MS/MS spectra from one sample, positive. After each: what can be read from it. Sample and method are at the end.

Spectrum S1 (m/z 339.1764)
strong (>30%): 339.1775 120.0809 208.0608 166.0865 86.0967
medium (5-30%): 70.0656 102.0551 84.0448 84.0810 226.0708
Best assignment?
Low-mass fragments fit 120.0809 C8H10N+, 102.0551 C4H8NO2+, 86.0967 C5H12N+, 84.0810 C5H10N+, 84.0448 C4H6NO+, 70.0656 C4H8N+. Commonly read as 120.0809 (phenylalanine immonium), 86.0967 (leucine or isoleucine immonium), 84.0448 (glutamate or glutamine fragment), though other structures fit. tR 2.6 min.

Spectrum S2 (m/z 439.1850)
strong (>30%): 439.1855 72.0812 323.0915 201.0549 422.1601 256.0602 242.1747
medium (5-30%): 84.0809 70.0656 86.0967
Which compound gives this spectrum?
Ion C24H27N2O6+, likely [M+H]+ of C24H26N2O6; structure open. (p = 0.82). tR 2.6 min.
Peaks: 70.0656 C4H8N+; 72.0812 C4H10N+; 84.0809 C5H10N+; 86.0967 C5H12N+; 201.0549 C12H9O3+; 256.0602 C14H10NO4+ loss of C10H17NO2; 323.0915 C19H15O5+ loss of C5H12N2O; 422.1601 C24H24NO6+ loss of NH3; 439.1855 C24H27N2O6+ (precursor)

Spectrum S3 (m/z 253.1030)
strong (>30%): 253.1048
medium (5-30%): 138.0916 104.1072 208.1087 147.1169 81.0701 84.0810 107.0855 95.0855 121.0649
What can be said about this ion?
Low-mass fragments fit 107.0855 C8H11+, 95.0855 C7H11+, 81.0701 C6H9+. tR 2.6 min.

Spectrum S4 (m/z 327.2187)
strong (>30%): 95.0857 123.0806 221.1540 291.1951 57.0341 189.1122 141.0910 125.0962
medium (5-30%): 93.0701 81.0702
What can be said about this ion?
Low-mass fragments fit 95.0857 C7H11+, 93.0701 C7H9+, 81.0702 C6H9+, 57.0341 C3H5O+. tR 2.6 min.

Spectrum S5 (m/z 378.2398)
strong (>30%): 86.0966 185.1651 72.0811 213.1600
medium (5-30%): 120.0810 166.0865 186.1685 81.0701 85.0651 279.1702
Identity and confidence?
Tentatively Val-Phe-Ile, CCC(C)C(NC(=O)C(Cc1ccccc1)NC(=O)C(N)C(C)C)C(=O)O or a related isomer (C20H31N3O4, [M+H]+). Class: Polypeptides. (p = 0.52). tR 2.7 min.
Peaks: 72.0811 C4H10N+; 81.0701 C6H9+; 85.0651 C5H9O+; 86.0966 C5H12N+; 120.0810 C8H10N+; 166.0865 C9H12NO2+; 185.1651 C10H21N2O+ loss of C10H11NO3; 213.1600 C11H21N2O2+ loss of C9H11NO2; 279.1702 C15H23N2O3+ loss of C5H9NO

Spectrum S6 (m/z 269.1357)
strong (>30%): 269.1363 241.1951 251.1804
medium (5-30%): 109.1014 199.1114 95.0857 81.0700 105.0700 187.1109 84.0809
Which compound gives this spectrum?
Low-mass fragments fit 109.1014 C8H13+, 105.0700 C8H9+, 95.0857 C7H11+, 84.0809 C5H10N+, 81.0700 C6H9+. Commonly read as 84.0809 (lysine or pipecolate immonium), though other structures fit. tR 2.7 min.

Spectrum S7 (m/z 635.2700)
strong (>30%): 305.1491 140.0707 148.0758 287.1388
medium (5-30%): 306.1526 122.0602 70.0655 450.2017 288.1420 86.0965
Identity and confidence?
Ion C33H39N4O9+, likely [M+H]+ of C33H38N4O9; structure open. A better scan would help confirm this. (p = 0.84). tR 2.5 min.
Peaks: 70.0655 C4H8N+; 86.0965 C5H12N+; 122.0602 C7H8NO+; 140.0707 C7H10NO2+; 148.0758 C9H10NO+; 287.1388 C16H19N2O3+; 305.1491 C16H21N2O4+; 450.2017 C25H28N3O5+ loss of C8H11NO4

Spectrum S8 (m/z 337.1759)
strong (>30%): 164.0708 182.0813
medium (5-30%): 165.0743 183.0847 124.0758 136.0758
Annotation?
Ion C17H25N2O5+, likely [M+H]+ of C17H24N2O5; structure open. A better scan would help confirm this. (p = 0.80). tR 2.7 min.
Peaks: 124.0758 C7H10NO+; 136.0758 C8H10NO+; 164.0708 C9H10NO2+ loss of C8H15NO3; 182.0813 C9H12NO3+ loss of C8H13NO2

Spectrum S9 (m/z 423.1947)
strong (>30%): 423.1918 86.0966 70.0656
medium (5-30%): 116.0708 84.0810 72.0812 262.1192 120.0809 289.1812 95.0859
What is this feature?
Low-mass fragments fit 120.0809 C8H10N+, 116.0708 C5H10NO2+, 95.0859 C7H11+, 86.0966 C5H12N+, 84.0810 C5H10N+, 72.0812 C4H10N+, 70.0656 C4H8N+. Commonly read as 120.0809 (phenylalanine immonium), 86.0966 (leucine or isoleucine immonium), 84.0810 (lysine or pipecolate immonium), though other structures fit. Candidate ion formulas, none certain: C21H31N2O5S+ 0.33. tR 2.7 min.

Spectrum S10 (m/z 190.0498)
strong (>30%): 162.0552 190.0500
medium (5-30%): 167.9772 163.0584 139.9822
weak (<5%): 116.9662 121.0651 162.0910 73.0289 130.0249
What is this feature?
[M+H]+ of C10H7NO3; best candidate, uncertain: Kynurenic acid, O=C(O)c1cc(=O)c2ccccc2[nH]1. Class: Quinolines and derivatives. (p = 0.53). tR 2.7 min.
Chance of each structure for C10H7NO3 [M+H]+: Kynurenic acid, O=C(O)c1cc(=O)c2ccccc2[nH]1, p=0.53; 8-hydroxy-2-quinolinecarboxylic acid, O=C(O)c1ccc2cccc(O)c2n1, p=0.05; none of these, p=0.42
Peaks: 162.0552 C9H8NO2+ loss of CO; 190.0500 C10H8NO3+ (precursor)

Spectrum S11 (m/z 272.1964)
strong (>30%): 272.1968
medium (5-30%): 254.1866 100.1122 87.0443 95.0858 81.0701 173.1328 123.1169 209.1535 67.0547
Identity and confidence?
Best ion formula, uncertain: C13H26N3O3+. A better scan would help confirm this. (p = 0.81). tR 2.7 min.
Peaks: 67.0547 C5H7+; 81.0701 C6H9+ loss of C7H17N3O3; 87.0443 C4H7O2+ loss of C9H19N3O; 95.0858 C7H11+ loss of C6H15N3O3; 100.1122 C6H14N+ loss of C7H12N2O3; 123.1169 C9H15+ loss of C4H11N3O3; 254.1866 C13H24N3O2+ loss of H2O; 272.1968 C13H26N3O3+ (precursor)

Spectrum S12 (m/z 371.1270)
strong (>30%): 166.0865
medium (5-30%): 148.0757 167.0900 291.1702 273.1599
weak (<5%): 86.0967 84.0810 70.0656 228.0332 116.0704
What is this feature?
Neutral losses: SO3 to 291.1702. Candidate ion formulas, none certain: C16H23N2O6S+ 0.32. tR 2.6 min.

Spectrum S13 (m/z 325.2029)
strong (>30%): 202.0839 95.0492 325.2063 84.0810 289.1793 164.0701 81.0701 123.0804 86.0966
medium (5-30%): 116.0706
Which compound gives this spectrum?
Low-mass fragments fit 116.0706 C5H10NO2+, 86.0966 C5H12N+, 84.0810 C5H10N+, 81.0701 C6H9+. Commonly read as 86.0966 (leucine or isoleucine immonium), 84.0810 (lysine or pipecolate immonium), though other structures fit. tR 2.7 min.

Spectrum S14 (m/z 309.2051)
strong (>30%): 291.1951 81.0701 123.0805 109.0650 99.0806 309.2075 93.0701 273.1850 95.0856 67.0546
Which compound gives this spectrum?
Neutral losses: H2O to 291.1951, 2 H2O to 273.1850. Low-mass fragments fit 109.0650 C7H9O+, 99.0806 C6H11O+, 95.0856 C7H11+, 93.0701 C7H9+, 81.0701 C6H9+, 67.0546 C5H7+. tR 2.5 min.

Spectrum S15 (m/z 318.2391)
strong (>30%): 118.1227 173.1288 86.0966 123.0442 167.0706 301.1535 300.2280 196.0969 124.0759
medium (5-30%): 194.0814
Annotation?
Neutral losses: H2O to 300.2280. Candidate ion formulas, none certain: C15H32N3O4+ 0.83. If right, neutral C15H31N3O4, [M+H]+. Under C15H32N3O4+: main product ions: 300.2280 C15H30N3O3+, 173.1288 C8H17N2O2+, 167.0706 C9H11O3+, 124.0759 C7H10NO+, 123.0442 C7H7O2+, 118.1227 C6H16NO+, 86.0966 C5H12N+. tR 2.6 min.

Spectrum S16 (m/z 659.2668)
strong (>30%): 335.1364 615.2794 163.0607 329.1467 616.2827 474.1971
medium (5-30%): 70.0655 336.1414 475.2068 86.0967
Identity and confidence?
Best ion formula, uncertain: C33H40N4NaO9+. Class: Tetrapyrroles and derivatives. (p = 0.74). tR 2.6 min.
Peaks: 70.0655 C4H8N+; 86.0967 C5H12N+; 474.1971 C22H31N2NaO8+•; 615.2794 C32H40N4NaO7+ loss of CO2

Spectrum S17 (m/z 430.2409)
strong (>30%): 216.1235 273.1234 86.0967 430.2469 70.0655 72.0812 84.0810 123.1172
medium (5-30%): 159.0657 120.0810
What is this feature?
Best ion formula, uncertain: C21H36NO8+. A better scan would help confirm this. (p = 0.55). tR 2.6 min.
Chance of each structure for C21H35NO8 [M+H]+: COC(=O)CCC(=O)OCCN1C(C)(C)CC(OC(=O)CCC(=O)OC)CC1(C)C, p=0.34; none of these, p=0.66
Peaks: 70.0655 C4H8N+; 72.0812 C4H10N+; 84.0810 C5H10N+; 86.0967 C5H12N+; 120.0810 C8H10N+; 123.1172 C9H15+; 159.0657 C7H11O4+; 216.1235 C10H18NO4+; 430.2469 C21H36NO8+ (precursor)

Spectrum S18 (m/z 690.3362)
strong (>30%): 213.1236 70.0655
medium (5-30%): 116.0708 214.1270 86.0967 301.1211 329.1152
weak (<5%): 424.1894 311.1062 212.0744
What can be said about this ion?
Ion C30H52N5O11S+, likely [M+H]+ of C30H51N5O11S; structure open. (p = 0.89). tR 2.6 min.
Chance of each structure for C30H51N5O11S [M+H]+: CSCCC(NCC(=O)C(O)C(O)C(O)CO)C(=O)NC(C)C(=O)NC(CC(C)C)C(=O)N1CCCC1C(=O)N1CCCC1C(=O)O (in silico), p=0.20; none of these, p=0.80
Peaks: 70.0655 C4H8N+; 86.0967 C5H12N+; 116.0708 C5H10NO2+; 212.0744 C10H14NO2S+; 213.1236 C10H17N2O3+; 424.1894 C20H30N3O5S+

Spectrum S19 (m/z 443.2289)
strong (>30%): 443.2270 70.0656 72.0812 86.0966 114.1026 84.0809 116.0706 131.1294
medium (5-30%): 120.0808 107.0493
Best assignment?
Ion C23H31N4O5+, likely [M+H]+ of C23H30N4O5; structure open. A better scan would help confirm this. (p = 0.87). tR 2.6 min.
Peaks: 70.0656 C4H8N+; 72.0812 C4H10N+; 84.0809 C5H10N+; 86.0966 C5H12N+; 107.0493 C7H7O+; 114.1026 C5H12N3+; 116.0706 C5H10NO2+; 120.0808 C8H10N+; 131.1294 C5H15N4+; 443.2270 C23H31N4O5+ (precursor)

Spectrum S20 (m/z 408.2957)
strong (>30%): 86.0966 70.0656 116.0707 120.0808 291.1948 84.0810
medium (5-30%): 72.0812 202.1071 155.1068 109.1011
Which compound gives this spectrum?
Best ion formula, uncertain: C20H42NO7+. This ion alone may not settle the call. (p = 0.50). tR 2.6 min.
Peaks: 70.0656 C4H8N+; 72.0812 C4H10N+; 84.0810 C5H10N+; 86.0966 C5H12N+; 109.1011 C8H13+; 116.0707 C5H10NO2+; 120.0808 C8H10N+; 155.1068 C9H15O2+; 202.1071 C9H16NO4+; 291.1948 C18H27O3+ loss of C2H15NO4

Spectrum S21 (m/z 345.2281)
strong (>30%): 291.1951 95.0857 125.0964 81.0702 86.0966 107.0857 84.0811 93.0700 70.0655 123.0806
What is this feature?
Low-mass fragments fit 125.0964 C8H13O+, 123.0806 C8H11O+, 107.0857 C8H11+, 95.0857 C7H11+, 93.0700 C7H9+, 86.0966 C5H12N+, 84.0811 C5H10N+, 81.0702 C6H9+, 70.0655 C4H8N+. Commonly read as 86.0966 (leucine or isoleucine immonium), 84.0811 (lysine or pipecolate immonium), 70.0655 (proline immonium), though other structures fit. Candidate ion formulas, none certain: C19H29N4O2+ 0.35. tR 2.6 min.

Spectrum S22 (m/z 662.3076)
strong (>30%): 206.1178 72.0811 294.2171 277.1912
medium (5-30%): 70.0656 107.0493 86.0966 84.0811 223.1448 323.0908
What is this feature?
Low-mass fragments fit 107.0493 C7H7O+, 86.0966 C5H12N+, 84.0811 C5H10N+, 72.0811 C4H10N+, 70.0656 C4H8N+. Commonly read as 70.0656 (proline immonium), though other structures fit. Candidate ion formulas, none certain: C36H44N3O9+ 0.29. tR 2.6 min.

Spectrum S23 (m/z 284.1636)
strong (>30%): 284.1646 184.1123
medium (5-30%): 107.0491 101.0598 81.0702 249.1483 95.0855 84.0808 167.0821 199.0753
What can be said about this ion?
Best ion formula, uncertain: C18H22NO2+. A better scan would help confirm this. (p = 0.71). tR 2.6 min.
Peaks: 81.0702 C6H9+; 95.0855 C7H11+ loss of C11H11NO2; 101.0598 C5H9O2+ loss of C13H13N; 107.0491 C7H7O+ loss of C11H15NO; 184.1123 C13H14N+ loss of C5H8O2; 199.0753 C13H11O2+ loss of C5H11N; 284.1646 C18H22NO2+ (precursor)

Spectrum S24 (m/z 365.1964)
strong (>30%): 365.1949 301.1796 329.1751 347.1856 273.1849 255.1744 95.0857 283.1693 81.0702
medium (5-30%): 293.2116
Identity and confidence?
Neutral losses: H2O to 347.1856, 2 H2O to 329.1751, CH2O2 + H2O to 301.1796. Low-mass fragments fit 95.0857 C7H11+, 81.0702 C6H9+. Candidate ion formulas, none certain: C21H25N4O2+ 0.22. tR 2.6 min.

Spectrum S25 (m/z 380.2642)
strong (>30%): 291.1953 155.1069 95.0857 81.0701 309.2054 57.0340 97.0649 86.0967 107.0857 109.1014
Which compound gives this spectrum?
Best ion formula, uncertain: C18H38NO7+. (p = 0.78). tR 2.6 min.
Peaks: 57.0340 C3H5O+; 81.0701 C6H9+; 95.0857 C7H11+; 97.0649 C6H9O+; 107.0857 C8H11+; 109.1014 C8H13+; 155.1069 C9H15O2+; 291.1953 C18H27O3+ loss of H11NO4; 309.2054 C18H29O4+ loss of H9NO3

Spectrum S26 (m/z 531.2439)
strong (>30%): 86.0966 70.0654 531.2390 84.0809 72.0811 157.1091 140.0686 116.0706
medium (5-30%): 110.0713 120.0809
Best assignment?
Low-mass fragments fit 120.0809 C8H10N+, 116.0706 C5H10NO2+, 86.0966 C5H12N+, 84.0809 C5H10N+, 72.0811 C4H10N+, 70.0654 C4H8N+. Commonly read as 120.0809 (phenylalanine immonium), 86.0966 (leucine or isoleucine immonium), 84.0809 (lysine or pipecolate immonium), though other structures fit. tR 2.6 min.

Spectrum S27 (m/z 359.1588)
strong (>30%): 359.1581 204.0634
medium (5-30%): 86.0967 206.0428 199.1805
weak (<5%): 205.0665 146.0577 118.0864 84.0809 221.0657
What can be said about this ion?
Best ion formula, uncertain: C17H24N2NaO5+. A better scan would help confirm this. (p = 0.78). tR 2.7 min.
Peaks: 84.0809 C5H10N+; 86.0967 C5H12N+; 118.0864 C5H12NO2+; 146.0577 C7H9NNaO+; 204.0634 C9H11NNaO3+ loss of C8H13NO2; 206.0428 C8H9NNaO4+ loss of C9H15NO; 359.1581 C17H24N2NaO5+ (precursor)

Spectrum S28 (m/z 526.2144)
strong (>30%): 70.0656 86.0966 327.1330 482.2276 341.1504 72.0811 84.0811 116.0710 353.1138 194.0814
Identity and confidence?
Low-mass fragments fit 116.0710 C5H10NO2+, 86.0966 C5H12N+, 84.0811 C5H10N+, 72.0811 C4H10N+, 70.0656 C4H8N+. Commonly read as 86.0966 (leucine or isoleucine immonium), 84.0811 (lysine or pipecolate immonium), 70.0656 (proline immonium), though other structures fit. tR 2.6 min.

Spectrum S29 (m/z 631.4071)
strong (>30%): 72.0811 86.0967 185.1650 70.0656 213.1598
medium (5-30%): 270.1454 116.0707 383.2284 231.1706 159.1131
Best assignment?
Tentatively CC(C)CC(N)C(=O)NC(C(=O)NC(C(=O)NC(C(=O)NC(CO)C(=O)NC(CC(C)C)C(=O)O)C(C)C)C(C)O)C(C)C or a related isomer (C29H54N6O9, [M+H]+). (p = 0.51). tR 2.7 min.
Peaks: 70.0656 C4H8N+; 72.0811 C4H10N+; 86.0967 C5H12N+; 116.0707 C5H10NO2+; 159.1131 C7H15N2O2+; 185.1650 C10H21N2O+; 213.1598 C11H21N2O2+; 231.1706 C11H23N2O3+; 270.1454 C12H20N3O4+

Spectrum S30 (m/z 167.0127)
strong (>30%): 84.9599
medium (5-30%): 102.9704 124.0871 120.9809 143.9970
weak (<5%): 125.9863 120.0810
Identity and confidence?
Likely calcium adduct ion: CaC5H7N2O2+. (p = 0.89). tR 2.7 min.

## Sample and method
Source: Mus musculus
Mass spectrometer: Q Exactive
Preparation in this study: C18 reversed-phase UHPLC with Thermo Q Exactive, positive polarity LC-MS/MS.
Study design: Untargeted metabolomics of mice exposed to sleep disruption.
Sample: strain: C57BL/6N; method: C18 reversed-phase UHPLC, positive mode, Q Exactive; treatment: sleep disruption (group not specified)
Project: ONR MouseStudy
Tags: Sleep disruption
